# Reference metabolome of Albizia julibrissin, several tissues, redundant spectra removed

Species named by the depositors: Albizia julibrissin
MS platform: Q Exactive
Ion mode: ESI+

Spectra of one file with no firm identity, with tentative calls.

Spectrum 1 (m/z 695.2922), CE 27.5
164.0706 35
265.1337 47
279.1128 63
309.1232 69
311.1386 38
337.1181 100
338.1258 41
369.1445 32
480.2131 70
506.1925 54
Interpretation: Formula candidates: C35H43N4O11+ (score 0.13, explains 100%). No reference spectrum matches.

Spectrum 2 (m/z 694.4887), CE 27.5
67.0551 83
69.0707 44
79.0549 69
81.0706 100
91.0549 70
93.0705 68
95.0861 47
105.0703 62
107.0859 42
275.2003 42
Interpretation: Small ions: 107.0859 C8H11+, 105.0703 C8H9+, 95.0861 C7H11+. No formula scored well. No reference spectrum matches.

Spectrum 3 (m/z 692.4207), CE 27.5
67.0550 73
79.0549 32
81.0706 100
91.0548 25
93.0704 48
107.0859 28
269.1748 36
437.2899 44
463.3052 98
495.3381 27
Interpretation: Tentative composition C34H62NO13+. Confidence 0.63.
Annotated peaks: 67.0550 C5H7+; 79.0549 C6H7+; 81.0706 C6H9+; 91.0548 C7H7+; 93.0704 C7H9+; 107.0859 C8H11+; 269.1748 C15H25O4+; 437.2899 C25H41O6+

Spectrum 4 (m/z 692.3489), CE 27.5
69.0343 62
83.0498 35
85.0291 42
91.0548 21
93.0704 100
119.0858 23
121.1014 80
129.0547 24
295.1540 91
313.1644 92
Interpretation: Tentative composition C32H54NO15+. Confidence 0.59.
Annotated peaks: 69.0343 C4H5O+; 83.0498 C5H7O+; 85.0291 C4H5O2+; 91.0548 C7H7+; 93.0704 C7H9+; 119.0858 C9H11+; 121.1014 C9H13+; 129.0547 C6H9O3+; 295.1540 C16H23O5+; 313.1644 C16H25O6+

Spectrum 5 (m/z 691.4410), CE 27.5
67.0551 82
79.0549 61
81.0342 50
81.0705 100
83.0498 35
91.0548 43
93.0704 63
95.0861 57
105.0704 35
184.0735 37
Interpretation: Small ions: 105.0704 C8H9+, 93.0704 C7H9+, 91.0548 C7H7+. Commonly read as 91.0548 (benzyl or tropylium), though other structures fit. No formula scored well. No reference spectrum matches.

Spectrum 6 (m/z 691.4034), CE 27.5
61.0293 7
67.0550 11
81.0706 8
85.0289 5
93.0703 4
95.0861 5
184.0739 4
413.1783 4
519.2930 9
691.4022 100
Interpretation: Small ions: 95.0861 C7H11+, 93.0703 C7H9+, 85.0289 C4H5O2+. No formula scored well. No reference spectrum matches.

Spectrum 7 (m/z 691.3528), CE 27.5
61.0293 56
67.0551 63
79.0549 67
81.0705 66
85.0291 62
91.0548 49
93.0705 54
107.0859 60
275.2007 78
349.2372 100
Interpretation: Tentative composition C33H55O15+. Confidence 0.85.
Annotated peaks: 61.0293 C2H5O2+; 67.0551 C5H7+; 79.0549 C6H7+; 81.0705 C6H9+; 85.0291 C4H5O2+; 91.0548 C7H7+; 93.0705 C7H9+; 107.0859 C8H11+; 275.2007 C18H27O2+; 349.2372 C21H33O4+

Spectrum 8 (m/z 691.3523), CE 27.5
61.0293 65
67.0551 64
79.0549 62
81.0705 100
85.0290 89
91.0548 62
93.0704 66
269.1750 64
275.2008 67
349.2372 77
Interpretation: Tentative composition C33H55O15+. Confidence 0.85.
Annotated peaks: 61.0293 C2H5O2+; 67.0551 C5H7+; 79.0549 C6H7+; 81.0705 C6H9+; 85.0290 C4H5O2+; 91.0548 C7H7+; 93.0704 C7H9+; 269.1750 C15H25O4+; 275.2008 C18H27O2+; 349.2372 C21H33O4+

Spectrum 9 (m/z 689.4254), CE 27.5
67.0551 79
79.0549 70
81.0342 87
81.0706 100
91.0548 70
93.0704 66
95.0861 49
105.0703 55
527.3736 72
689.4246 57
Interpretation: Losses from the precursor: C6H10O5 to 527.3736. Small ions: 105.0703 C8H9+, 95.0861 C7H11+, 93.0704 C7H9+, 91.0548 C7H7+. Commonly read as 91.0548 (benzyl or tropylium), though other structures fit. No formula scored well. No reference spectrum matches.

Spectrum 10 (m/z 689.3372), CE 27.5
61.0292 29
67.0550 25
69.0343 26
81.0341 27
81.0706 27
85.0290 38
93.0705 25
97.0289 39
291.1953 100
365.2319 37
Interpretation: Tentative composition C33H53O15+. Confidence 0.63.
Annotated peaks: 61.0292 C2H5O2+; 67.0550 C5H7+; 69.0343 C4H5O+; 81.0341 C5H5O+; 81.0706 C6H9+; 85.0290 C4H5O2+; 93.0705 C7H9+; 97.0289 C5H5O2+; 291.1953 C18H27O3+; 365.2319 C21H33O5+

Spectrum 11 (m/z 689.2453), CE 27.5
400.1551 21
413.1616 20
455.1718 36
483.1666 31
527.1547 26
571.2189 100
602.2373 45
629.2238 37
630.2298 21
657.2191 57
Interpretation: Losses from the precursor: CH4O to 657.2191, C2H4O2 to 629.2238. No formula scored well. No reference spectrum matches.

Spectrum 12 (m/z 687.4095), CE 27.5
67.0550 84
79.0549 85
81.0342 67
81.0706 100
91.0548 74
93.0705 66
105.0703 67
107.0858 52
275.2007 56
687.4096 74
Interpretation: Small ions: 107.0858 C8H11+, 105.0703 C8H9+, 93.0705 C7H9+, 91.0548 C7H7+. Commonly read as 91.0548 (benzyl or tropylium), though other structures fit. No formula scored well. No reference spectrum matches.

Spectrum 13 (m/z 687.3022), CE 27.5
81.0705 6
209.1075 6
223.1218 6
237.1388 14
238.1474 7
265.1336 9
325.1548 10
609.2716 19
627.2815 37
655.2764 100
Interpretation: Ion C37H43N4O9+, likely [M+H]+ of C37H42N4O9; structure open. Class: Tetrapyrroles and derivatives. Confidence 0.82.
Annotated peaks: 81.0705 C6H9+; 209.1075 C14H13N2+; 237.1388 C16H17N2+; 265.1336 C17H17N2O+; 325.1548 C19H21N2O3+; 609.2716 C35H37N4O6+ loss of C2H6O3; 627.2815 C35H39N4O7+ loss of C2H4O2; 655.2764 C36H39N4O8+ loss of CH4O

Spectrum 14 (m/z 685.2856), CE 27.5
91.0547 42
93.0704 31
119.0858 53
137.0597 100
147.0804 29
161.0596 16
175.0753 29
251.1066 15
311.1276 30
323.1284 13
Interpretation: Tentative composition C36H45O13+. Confidence 0.86.
Annotated peaks: 91.0547 C7H7+; 93.0704 C7H9+; 119.0858 C9H11+; 137.0597 C8H9O2+; 147.0804 C10H11O+; 161.0596 C10H9O2+; 175.0753 C11H11O2+; 251.1066 C17H15O2+; 311.1276 C19H19O4+; 323.1284 C20H19O4+

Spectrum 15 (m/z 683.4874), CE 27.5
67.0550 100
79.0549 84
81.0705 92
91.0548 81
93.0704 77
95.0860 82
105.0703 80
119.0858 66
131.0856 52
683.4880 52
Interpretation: Small ions: 131.0856 C10H11+, 119.0858 C9H11+, 105.0703 C8H9+, 95.0860 C7H11+, 93.0704 C7H9+, 91.0548 C7H7+. Commonly read as 91.0548 (benzyl or tropylium), though other structures fit. No formula scored well. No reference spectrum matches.

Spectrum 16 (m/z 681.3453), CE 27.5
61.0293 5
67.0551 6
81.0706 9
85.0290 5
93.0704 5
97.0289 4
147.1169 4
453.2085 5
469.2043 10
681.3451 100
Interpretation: Ion C33H54NaO13+, likely [M+Na]+ of C33H54O13; structure open. Confidence 0.78.
Annotated peaks: 61.0293 C2H5O2+; 67.0551 C5H7+; 81.0706 C6H9+; 85.0290 C4H5O2+; 93.0704 C7H9+; 97.0289 C5H5O2+; 147.1169 C11H15+; 453.2085 C21H34NaO9+; 469.2043 C21H34NaO10+; 681.3451 C33H54NaO13+ (precursor)

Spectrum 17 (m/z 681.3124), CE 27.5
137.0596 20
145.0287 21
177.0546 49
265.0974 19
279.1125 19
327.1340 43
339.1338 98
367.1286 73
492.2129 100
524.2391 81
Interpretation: No formula scored well. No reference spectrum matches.

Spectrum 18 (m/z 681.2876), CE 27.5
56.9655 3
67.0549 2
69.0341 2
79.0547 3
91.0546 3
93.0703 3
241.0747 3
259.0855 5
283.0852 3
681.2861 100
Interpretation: Small ions: 93.0703 C7H9+, 91.0546 C7H7+, 79.0547 C6H7+. Commonly read as 91.0546 (benzyl or tropylium), though other structures fit. No formula scored well. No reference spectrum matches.

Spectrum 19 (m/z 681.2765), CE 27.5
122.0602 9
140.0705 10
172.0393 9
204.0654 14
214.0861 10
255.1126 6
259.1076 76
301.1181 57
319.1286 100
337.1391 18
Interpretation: Small ions: 140.0705 C7H10NO2+, 122.0602 C7H8NO+. Formula candidates: C34H41N4O11+ (score 0.35, explains 97%). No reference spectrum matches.

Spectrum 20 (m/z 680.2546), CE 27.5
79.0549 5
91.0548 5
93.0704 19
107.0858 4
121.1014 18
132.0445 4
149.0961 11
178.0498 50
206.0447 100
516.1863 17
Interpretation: Tentative composition C32H42NO15+. Confidence 0.59.
Annotated peaks: 79.0549 C6H7+; 91.0548 C7H7+; 93.0704 C7H9+; 107.0858 C8H11+; 121.1014 C9H13+; 132.0445 C8H6NO+; 149.0961 C10H13O+; 178.0498 C9H8NO3+; 206.0447 C10H8NO4+; 516.1863 C26H30NO10+

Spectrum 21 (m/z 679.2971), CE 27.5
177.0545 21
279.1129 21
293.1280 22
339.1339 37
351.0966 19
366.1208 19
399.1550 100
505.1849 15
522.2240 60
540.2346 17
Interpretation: Tentative composition C35H43N4O10+. Confidence 0.63.
Structure candidates for C35H42N4O10 [M+H]+, most likely first: Hv-NCC-1, COC(=O)C1C(=O)c2c([nH]c(Cc3[nH]c(C=O)c(C)c3CCO)c2C)C1c1[nH]c(CC2NC(=O)C(C(O)CO)=C2C)c(C)c1CCC(=O)O, p=0.23; not listed, p=0.77
Annotated peaks: 177.0545 C10H9O3+; 279.1129 C17H15N2O2+; 293.1280 C18H17N2O2+; 339.1339 C19H19N2O4+; 366.1208 C20H18N2O5+•; 399.1550 C21H23N2O6+; 522.2240 C28H32N3O7+; 540.2346 C28H34N3O8+

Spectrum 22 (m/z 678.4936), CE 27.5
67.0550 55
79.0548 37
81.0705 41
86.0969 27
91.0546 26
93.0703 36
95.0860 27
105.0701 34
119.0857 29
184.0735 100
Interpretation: Small ions: 119.0857 C9H11+, 105.0701 C8H9+, 95.0860 C7H11+, 93.0703 C7H9+, 91.0546 C7H7+, 86.0969 C5H12N+, 79.0548 C6H7+. Commonly read as 91.0546 (benzyl or tropylium), though other structures fit. No formula scored well. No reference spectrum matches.

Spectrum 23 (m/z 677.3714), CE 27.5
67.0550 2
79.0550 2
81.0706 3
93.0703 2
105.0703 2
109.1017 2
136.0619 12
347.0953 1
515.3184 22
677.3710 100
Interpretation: Losses from the precursor: C6H10O5 to 515.3184. Small ions: 136.0619 C5H6N5+, 109.1017 C8H13+, 105.0703 C8H9+, 93.0703 C7H9+. Commonly read as 136.0619 (protonated adenine), though other structures fit. No formula scored well. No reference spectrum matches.

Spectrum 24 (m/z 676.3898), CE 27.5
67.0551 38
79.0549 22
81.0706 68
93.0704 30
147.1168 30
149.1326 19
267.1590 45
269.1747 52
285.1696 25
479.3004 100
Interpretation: Ion C33H58NO13+, likely [M+NH4]+ of C33H54O13; structure open. Confidence 0.80.
Annotated peaks: 67.0551 C5H7+; 79.0549 C6H7+; 81.0706 C6H9+; 93.0704 C7H9+; 147.1168 C11H15+; 149.1326 C11H17+; 267.1590 C15H23O4+; 269.1747 C15H25O4+; 285.1696 C15H25O5+; 479.3004 C27H43O7+

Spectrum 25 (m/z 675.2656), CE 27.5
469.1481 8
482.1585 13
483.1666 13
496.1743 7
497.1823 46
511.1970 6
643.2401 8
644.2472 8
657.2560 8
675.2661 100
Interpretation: Losses from the precursor: H2O to 657.2560, CH4O to 643.2401. Formula candidates: C32H40FN4O11+ (score 0.73, explains 100%); C35H39N4O10+ (score 0.27, explains 100%). The first would be C32H39FN4O11 as [M+H]+. Assuming C32H40FN4O11+: fragment formulas: 657.2560 C32H38FN4O10+, 643.2401 C31H36FN4O10+. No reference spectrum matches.

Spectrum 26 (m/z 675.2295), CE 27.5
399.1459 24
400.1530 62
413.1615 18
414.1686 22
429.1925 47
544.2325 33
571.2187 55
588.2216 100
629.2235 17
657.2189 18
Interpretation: Losses from the precursor: H2O to 657.2189, CH2O2 to 629.2235. Formula candidates: C34H35N4O11+ (score 0.39, explains 100%). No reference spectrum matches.

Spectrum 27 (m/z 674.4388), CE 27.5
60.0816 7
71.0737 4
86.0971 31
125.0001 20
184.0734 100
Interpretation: Tentative composition C35H65NO9P+. Class: Glycerophospholipids. Confidence 0.90.
Annotated peaks: 60.0816 C3H10N+; 86.0971 C5H12N+; 125.0001 C2H6O4P+; 184.0734 C5H15NO4P+

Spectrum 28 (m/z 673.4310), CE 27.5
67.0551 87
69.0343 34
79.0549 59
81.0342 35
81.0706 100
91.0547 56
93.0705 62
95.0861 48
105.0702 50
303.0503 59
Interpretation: Small ions: 105.0702 C8H9+, 91.0547 C7H7+. Commonly read as 91.0547 (benzyl or tropylium), though other structures fit. No formula scored well. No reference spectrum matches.

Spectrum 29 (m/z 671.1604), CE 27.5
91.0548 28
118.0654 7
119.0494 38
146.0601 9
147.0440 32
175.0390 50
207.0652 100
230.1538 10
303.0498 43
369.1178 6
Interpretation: Tentatively COc1cc(C=CC(=O)OCC2OC(Oc3c(-c4ccc(O)c(O)c4)oc4cc(O)cc(O)c4c3=O)C(O)C(O)C2O)cc(OC)c1O or a related isomer (C32H30O16, [M+H]+). Class: Flavonoids. Confidence 0.52.
Structure candidates for C32H30O16 [M+H]+, most likely first: COc1cc(C=CC(=O)OCC2OC(Oc3c(-c4ccc(O)c(O)c4)oc4cc(O)cc(O)c4c3=O)C(O)C(O)C2O)cc(OC)c1O, p=0.34; COc1cc(C=CC(=O)OCC2OC(Oc3cc(O)c4c(=O)c(O)c(-c5ccc(O)c(O)c5)oc4c3)C(O)C(O)C2O)cc(OC)c1O (in silico), p=0.08; not listed, p=0.58
Annotated peaks: 91.0548 C7H7+; 119.0494 C8H7O+; 147.0440 C9H7O2+; 175.0390 C10H7O3+; 207.0652 C11H11O4+; 303.0498 C15H11O7+; 369.1178 C17H21O9+

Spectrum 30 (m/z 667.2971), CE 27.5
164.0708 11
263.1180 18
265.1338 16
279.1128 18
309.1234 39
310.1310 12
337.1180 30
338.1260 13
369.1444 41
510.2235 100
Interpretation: Ion C34H43N4O10+, likely [M+H]+ of C34H42N4O10; structure open. Confidence 0.77.
Annotated peaks: 164.0708 C9H10NO2+; 263.1180 C17H15N2O+; 265.1338 C17H17N2O+; 279.1128 C17H15N2O2+; 309.1234 C18H17N2O3+; 310.1310 C18H18N2O3+•; 337.1180 C19H17N2O4+; 338.1260 C19H18N2O4+•; 369.1444 C20H21N2O5+; 510.2235 C27H32N3O7+

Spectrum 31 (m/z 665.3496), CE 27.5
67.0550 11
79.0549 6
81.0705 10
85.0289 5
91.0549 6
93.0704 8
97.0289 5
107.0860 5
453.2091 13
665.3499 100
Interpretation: Ion C33H54NaO12+, likely [M+Na]+ of C33H54O12; structure open. Confidence 0.76.
Annotated peaks: 67.0550 C5H7+; 79.0549 C6H7+; 81.0705 C6H9+; 85.0289 C4H5O2+; 91.0549 C7H7+; 93.0704 C7H9+; 97.0289 C5H5O2+; 107.0860 C8H11+; 453.2091 C21H34NaO9+; 665.3499 C33H54NaO12+ (precursor)

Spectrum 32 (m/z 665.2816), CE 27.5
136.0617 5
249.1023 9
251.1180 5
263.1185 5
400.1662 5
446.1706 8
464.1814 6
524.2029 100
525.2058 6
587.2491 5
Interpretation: Ion C34H41N4O10+, likely [M+H]+ of C34H40N4O10; structure open. Confidence 0.74.
Annotated peaks: 249.1023 C16H13N2O+; 251.1180 C16H15N2O+; 263.1185 C17H15N2O+; 400.1662 C24H22N3O3+; 446.1706 C25H24N3O5+; 464.1814 C25H26N3O6+; 524.2029 C27H30N3O8+; 587.2491 C32H35N4O7+ loss of C2H6O3

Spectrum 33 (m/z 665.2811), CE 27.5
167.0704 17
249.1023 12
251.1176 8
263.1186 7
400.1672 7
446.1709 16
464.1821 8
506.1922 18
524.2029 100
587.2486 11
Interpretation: Ion C34H41N4O10+, likely [M+H]+ of C34H40N4O10; structure open. Confidence 0.73.
Annotated peaks: 167.0704 C9H11O3+; 249.1023 C16H13N2O+; 251.1176 C16H15N2O+; 263.1186 C17H15N2O+; 446.1709 C25H24N3O5+; 464.1821 C25H26N3O6+; 506.1922 C27H28N3O7+; 524.2029 C27H30N3O8+

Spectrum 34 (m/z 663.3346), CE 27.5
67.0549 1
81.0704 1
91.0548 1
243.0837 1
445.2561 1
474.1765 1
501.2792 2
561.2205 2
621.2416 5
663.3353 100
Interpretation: Small ions: 91.0548 C7H7+, 81.0704 C6H9+. Commonly read as 91.0548 (benzyl or tropylium), though other structures fit. No formula scored well. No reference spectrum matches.
